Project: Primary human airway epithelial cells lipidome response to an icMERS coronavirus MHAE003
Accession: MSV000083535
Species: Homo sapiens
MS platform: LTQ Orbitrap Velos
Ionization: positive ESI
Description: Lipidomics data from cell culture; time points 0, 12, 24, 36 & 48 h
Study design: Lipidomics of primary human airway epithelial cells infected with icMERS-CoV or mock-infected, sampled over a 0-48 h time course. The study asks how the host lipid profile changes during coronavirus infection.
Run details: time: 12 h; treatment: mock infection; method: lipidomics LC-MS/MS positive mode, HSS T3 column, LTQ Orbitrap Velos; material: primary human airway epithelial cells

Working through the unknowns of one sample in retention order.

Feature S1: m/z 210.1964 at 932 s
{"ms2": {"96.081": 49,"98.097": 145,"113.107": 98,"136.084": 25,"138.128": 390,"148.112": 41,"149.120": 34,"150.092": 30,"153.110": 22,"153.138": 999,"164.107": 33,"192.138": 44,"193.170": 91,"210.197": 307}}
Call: Likely formula C12H23N3 ([M+H]+, ion C12H24N3+). Confidence 0.85.
Peak assignments: 210.197 = C12H24N3+ precursor; 193.170 = C12H21N2+ (loss of NH3); 153.138 = C9H17N2+ (loss of C3H7N); 138.128 = C9H16N+ (loss of C3H8N2); 113.107 = C6H13N2+ (loss of C6H11N); 98.097 = C6H12N+ (loss of C6H12N2); 96.081 = C6H10N+ (loss of C6H14N2)

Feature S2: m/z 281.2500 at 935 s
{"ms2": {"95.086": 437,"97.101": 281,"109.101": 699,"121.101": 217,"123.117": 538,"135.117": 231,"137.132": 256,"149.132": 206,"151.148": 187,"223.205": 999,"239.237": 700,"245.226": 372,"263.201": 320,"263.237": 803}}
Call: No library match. Formula: undetermined.

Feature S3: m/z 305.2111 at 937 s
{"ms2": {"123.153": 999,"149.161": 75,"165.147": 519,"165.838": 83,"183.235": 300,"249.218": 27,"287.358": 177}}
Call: Composition C19H29O3+; not identified further. A better scan would help confirm this. Some main peaks are unassigned, so the spectrum may be mixed.

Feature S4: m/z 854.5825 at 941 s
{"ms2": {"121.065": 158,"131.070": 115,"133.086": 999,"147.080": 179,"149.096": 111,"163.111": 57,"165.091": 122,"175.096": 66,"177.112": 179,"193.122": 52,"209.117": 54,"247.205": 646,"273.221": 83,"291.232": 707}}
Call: Tentatively CCCCCCCCCc1ccc(OCCOCCOCCOCCOCCOCCOCCOCCOCCOCCOCCOCCOCCOCCO)cc1 or a related isomer (C43H80O15, [M+NH4]+). Class: Phenol ethers. Confidence 0.52.
Peak assignments: 291.232 = C19H31O2+; 273.221 = C19H29O+; 247.205 = C17H27O+; 209.117 = C12H17O3+; 193.122 = C12H17O2+; 177.112 = C8H17O4+; 175.096 = C8H15O4+; 165.091 = C10H13O2+; 163.111 = C11H15O+; 149.096 = C10H13O+; 147.080 = C10H11O+; 133.086 = C6H13O3+; 131.070 = C6H11O3+; 121.065 = C8H9O+
Chance of each structure for C43H80O15 [M+NH4]+: 0.23 CCCCCCCCCc1ccc(OCCOCCOCCOCCOCCOCCOCCOCCOCCOCCOCCOCCOCCOCCO)cc1; 0.04 CCC(C)CCC(CC)c1ccc(OCCOCCOCCOCCOCCOCCOCCOCCOCCOCCOCCOCCOCCOCCO)cc1; 0.03 CCCCCCC(C)(C)c1ccc(OCCOCCOCCOCCOCCOCCOCCOCCOCCOCCOCCOCCOCCOCCO)cc1; 0.70 something else

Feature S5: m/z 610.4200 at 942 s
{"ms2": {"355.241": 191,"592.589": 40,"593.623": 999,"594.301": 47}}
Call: Likely siloxane background ion. A better scan would help confirm this. Confidence 0.90.

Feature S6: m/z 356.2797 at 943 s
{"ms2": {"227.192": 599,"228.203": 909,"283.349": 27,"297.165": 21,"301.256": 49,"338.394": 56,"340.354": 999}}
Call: Best ion formula, uncertain: C20H38NO4+. A better scan would help confirm this. Some main peaks are unassigned, so the spectrum may be mixed.

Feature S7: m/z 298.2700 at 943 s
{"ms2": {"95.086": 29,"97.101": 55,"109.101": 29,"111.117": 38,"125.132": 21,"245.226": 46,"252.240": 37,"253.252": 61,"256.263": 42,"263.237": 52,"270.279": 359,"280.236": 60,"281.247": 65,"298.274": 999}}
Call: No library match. Formula: undetermined. Fragments with one fitting formula: 97.101 C7H13+, 95.086 C7H11+.

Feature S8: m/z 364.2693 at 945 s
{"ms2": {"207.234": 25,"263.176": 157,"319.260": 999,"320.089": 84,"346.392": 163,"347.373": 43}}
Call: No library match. Formula: undetermined.

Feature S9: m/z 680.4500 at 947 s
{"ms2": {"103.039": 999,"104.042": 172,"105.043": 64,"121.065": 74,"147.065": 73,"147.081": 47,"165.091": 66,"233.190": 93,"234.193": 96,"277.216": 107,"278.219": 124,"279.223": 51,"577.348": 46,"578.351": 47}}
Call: Best ion formula, uncertain: C34H64NO12+. The selected precursor is its M+2 isotope peak. Confidence 0.59.

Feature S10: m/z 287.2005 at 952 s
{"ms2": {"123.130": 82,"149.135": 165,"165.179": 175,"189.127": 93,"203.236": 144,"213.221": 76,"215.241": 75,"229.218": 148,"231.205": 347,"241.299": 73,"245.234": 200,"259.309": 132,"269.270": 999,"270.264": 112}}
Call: Best ion formula, uncertain: C19H27O2+. A better scan would help confirm this. Some main peaks are unassigned, so the spectrum may be mixed.

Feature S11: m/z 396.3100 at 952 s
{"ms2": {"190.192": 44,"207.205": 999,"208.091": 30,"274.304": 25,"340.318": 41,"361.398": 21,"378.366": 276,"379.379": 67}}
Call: Best ion formula, uncertain: C23H42NO4+. Some main peaks are unassigned, so the spectrum may be mixed.

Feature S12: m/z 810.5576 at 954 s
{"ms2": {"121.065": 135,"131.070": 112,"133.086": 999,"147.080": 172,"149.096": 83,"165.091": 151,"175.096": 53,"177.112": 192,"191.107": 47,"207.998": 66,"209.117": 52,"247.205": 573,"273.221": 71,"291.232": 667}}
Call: Tentatively CCCCCCCCCc1ccc(OCCOCCOCCOCCOCCOCCOCCOCCOCCOCCOCCOCCOCCO)cc1 or a related isomer (C41H76O14, [M+NH4]+). Confidence 0.53.
Peak assignments: 291.232 = C19H31O2+; 273.221 = C19H29O+; 247.205 = C17H27O+; 209.117 = C12H17O3+; 191.107 = C12H15O2+; 177.112 = C8H17O4+; 175.096 = C8H15O4+; 165.091 = C10H13O2+; 149.096 = C10H13O+; 147.080 = C10H11O+; 133.086 = C6H13O3+; 131.070 = C6H11O3+; 121.065 = C8H9O+
Chance of each structure for C41H76O14 [M+NH4]+: 0.38 CCCCCCCCCc1ccc(OCCOCCOCCOCCOCCOCCOCCOCCOCCOCCOCCOCCOCCO)cc1; 0.06 CCC(C)CCC(CC)c1ccc(OCCOCCOCCOCCOCCOCCOCCOCCOCCOCCOCCOCCOCCO)cc1; 0.05 CCCCCCC(C)(C)c1ccc(OCCOCCOCCOCCOCCOCCOCCOCCOCCOCCOCCOCCOCCO)cc1; 0.04 CCCCCC(C)(CC)c1ccc(OCCOCCOCCOCCOCCOCCOCCOCCOCCOCCOCCOCCOCCO)cc1; 0.47 something else

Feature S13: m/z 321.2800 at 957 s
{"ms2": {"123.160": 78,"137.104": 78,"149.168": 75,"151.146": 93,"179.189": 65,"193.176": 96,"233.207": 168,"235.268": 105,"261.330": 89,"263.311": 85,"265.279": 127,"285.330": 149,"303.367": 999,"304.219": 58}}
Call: Composition C21H37O2+; not identified further. A better scan would help confirm this. Some main peaks are unassigned, so the spectrum may be mixed.

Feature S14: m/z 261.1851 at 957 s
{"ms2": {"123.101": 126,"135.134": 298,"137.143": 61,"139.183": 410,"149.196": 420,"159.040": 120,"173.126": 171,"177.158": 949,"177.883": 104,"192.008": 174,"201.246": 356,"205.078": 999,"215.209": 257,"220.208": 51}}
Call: Composition C17H25O2+; not identified further. A better scan would help confirm this. Some main peaks are unassigned, so the spectrum may be mixed.

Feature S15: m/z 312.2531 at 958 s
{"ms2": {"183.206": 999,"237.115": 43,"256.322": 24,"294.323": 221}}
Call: Best ion formula, uncertain: C18H34NO3+. A better scan would help confirm this. Some main peaks are unassigned, so the spectrum may be mixed.

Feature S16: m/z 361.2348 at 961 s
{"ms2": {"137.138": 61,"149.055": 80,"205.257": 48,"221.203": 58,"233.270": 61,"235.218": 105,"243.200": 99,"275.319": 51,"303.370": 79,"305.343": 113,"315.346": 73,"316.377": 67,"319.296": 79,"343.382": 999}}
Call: Best ion formula, uncertain: C20H34NaO4+. This ion alone may not settle the call.

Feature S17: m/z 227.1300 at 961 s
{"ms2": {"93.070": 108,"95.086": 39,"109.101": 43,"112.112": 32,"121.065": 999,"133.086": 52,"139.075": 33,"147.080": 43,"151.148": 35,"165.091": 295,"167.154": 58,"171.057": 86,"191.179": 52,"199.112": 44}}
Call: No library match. Formula: undetermined. Fragments with one fitting formula: 167.154 C10H19N2+, 93.070 C7H9+.

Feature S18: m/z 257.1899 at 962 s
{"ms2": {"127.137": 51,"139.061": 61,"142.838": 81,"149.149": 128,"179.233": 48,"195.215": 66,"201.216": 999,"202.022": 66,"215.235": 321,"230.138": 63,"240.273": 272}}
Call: Best ion formula, uncertain: C18H25O+. A better scan would help confirm this. Some main peaks are unassigned, so the spectrum may be mixed.

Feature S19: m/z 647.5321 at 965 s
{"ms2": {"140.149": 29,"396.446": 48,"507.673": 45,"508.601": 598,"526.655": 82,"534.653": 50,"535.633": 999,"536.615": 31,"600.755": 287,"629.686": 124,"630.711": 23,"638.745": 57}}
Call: Likely inorganic or metal-containing ion. A better scan would help confirm this. Confidence 0.74.

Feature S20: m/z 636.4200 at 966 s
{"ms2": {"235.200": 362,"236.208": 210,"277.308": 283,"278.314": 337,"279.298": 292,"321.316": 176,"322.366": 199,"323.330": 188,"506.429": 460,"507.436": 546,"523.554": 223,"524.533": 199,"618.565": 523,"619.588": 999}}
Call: Best ion formula, uncertain: C32H60NO11+. The selected precursor is its M+2 isotope peak.

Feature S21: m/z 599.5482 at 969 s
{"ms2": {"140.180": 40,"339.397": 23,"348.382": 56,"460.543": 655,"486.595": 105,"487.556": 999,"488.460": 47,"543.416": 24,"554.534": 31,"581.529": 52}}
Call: Best ion formula, uncertain: C35H67N8+. A better scan would help confirm this. Some main peaks are unassigned, so the spectrum may be mixed.

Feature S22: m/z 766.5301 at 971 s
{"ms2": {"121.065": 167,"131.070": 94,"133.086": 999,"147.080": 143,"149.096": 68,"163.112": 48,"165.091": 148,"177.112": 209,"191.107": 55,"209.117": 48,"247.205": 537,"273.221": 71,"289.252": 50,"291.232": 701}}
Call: Tentatively CCCCCCCCCc1ccc(OCCOCCOCCOCCOCCOCCOCCOCCOCCOCCOCCOCCO)cc1 or a related isomer (C39H72O13, [M+NH4]+). Class: Phenol ethers. Confidence 0.53.
Peak assignments: 291.232 = C19H31O2+; 289.252 = C20H33O+; 273.221 = C19H29O+; 247.205 = C17H27O+; 209.117 = C12H17O3+; 191.107 = C12H15O2+; 177.112 = C8H17O4+; 165.091 = C10H13O2+; 163.112 = C11H15O+; 149.096 = C10H13O+; 147.080 = C10H11O+; 133.086 = C6H13O3+; 131.070 = C6H11O3+; 121.065 = C8H9O+
Chance of each structure for C39H72O13 [M+NH4]+: 0.36 CCCCCCCCCc1ccc(OCCOCCOCCOCCOCCOCCOCCOCCOCCOCCOCCOCCO)cc1; 0.04 CCC(C)CCC(CC)c1ccc(OCCOCCOCCOCCOCCOCCOCCOCCOCCOCCOCCOCCO)cc1; 0.03 CCCCCCC(C)(C)c1ccc(OCCOCCOCCOCCOCCOCCOCCOCCOCCOCCOCCOCCO)cc1; 0.57 something else

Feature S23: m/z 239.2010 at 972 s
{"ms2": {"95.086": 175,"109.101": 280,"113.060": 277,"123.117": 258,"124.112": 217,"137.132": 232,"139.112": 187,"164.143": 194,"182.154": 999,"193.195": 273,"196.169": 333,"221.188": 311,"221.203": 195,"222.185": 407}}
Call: Likely formula C15H26O2 ([M+H]+, ion C15H27O2+).

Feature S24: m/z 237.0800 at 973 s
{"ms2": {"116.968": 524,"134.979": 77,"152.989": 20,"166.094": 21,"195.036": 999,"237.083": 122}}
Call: Probably not a sample metabolite as such: calcium adduct ion, CaC8H21O3S+. Confidence 0.93.

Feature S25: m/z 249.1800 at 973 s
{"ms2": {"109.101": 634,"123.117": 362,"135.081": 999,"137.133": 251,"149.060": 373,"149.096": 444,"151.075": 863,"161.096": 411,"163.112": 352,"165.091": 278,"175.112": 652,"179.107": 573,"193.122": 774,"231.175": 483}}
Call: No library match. Formula: undetermined.

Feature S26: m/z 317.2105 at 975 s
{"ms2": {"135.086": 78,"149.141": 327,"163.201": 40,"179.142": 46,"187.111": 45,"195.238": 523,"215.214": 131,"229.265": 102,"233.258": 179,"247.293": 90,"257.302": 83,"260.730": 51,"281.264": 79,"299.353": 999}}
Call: Composition C20H29O3+; not identified further. A better scan would help confirm this. Some main peaks are unassigned, so the spectrum may be mixed.

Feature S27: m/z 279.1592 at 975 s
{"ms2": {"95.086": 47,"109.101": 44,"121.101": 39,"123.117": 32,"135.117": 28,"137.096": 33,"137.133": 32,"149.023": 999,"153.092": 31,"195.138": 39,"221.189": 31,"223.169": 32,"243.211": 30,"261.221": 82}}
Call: Likely formula C16H22O4 ([M+H]+, ion C16H23O4+). Class: Benzene and substituted derivatives. Confidence 0.93.
Peak assignments: 149.023 = C8H5O3+ (loss of C8H18O); 109.101 = C8H13+ (loss of C8H10O4); 95.086 = C7H11+ (loss of C9H12O4)
Chance of each structure for C16H22O4 [M+H]+: 0.30 Dibutyl phthalate, CCCCOC(=O)c1ccccc1C(=O)OCCCC; 0.07 Diisobutyl phthalate, CC(C)COC(=O)c1ccccc1C(=O)OCC(C)C; 0.05 MEHP, CCCCC(CC)COC(=O)c1ccccc1C(=O)O; 0.58 something else

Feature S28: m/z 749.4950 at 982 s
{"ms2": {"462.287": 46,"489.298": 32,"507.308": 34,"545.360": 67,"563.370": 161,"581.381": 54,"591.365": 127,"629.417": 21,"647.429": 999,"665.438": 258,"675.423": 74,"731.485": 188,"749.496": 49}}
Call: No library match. Formula candidates: C46H69O8+ 0.74; C41H69N2O10+ 0.19. The first would be C46H68O8 as [M+H]+. If C46H69O8+: assigned ions: 731.485 C46H67O7+, 675.423 C42H59O7+, 665.438 C41H61O7+, 647.429 C41H59O6+, 591.365 C37H51O6+, 581.381 C36H53O6+, 563.370 C36H51O5+, 545.360 C36H49O4+. Neutral losses: H2O to 731.485.

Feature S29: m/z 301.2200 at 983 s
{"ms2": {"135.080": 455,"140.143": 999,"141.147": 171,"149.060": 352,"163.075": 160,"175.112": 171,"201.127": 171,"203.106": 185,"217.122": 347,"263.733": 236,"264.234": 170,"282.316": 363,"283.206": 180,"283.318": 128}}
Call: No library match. Formula: undetermined.
